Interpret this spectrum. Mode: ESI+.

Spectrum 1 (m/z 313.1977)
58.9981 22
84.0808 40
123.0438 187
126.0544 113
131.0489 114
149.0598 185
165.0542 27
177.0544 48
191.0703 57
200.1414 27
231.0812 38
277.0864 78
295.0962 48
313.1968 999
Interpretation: By mass alone: 84.0808 C5H10N+. Possible markers: 84.0808 (lysine or pipecolate immonium). No formula scored well. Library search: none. Retention 2.8 min.

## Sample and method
Organism: Mus musculus
MS platform: Q Exactive
Latitude and longitude as deposited: 42.06 N, 87.67 W
Time: pre sleep deprivation
Material: stool
Strain: C57BL/6N
Method: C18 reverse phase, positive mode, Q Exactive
Sleep: ad libitum
Treatment: MV
Extract: methanol-water (1:1)
Data set: ONR Primary - Stool
Accession: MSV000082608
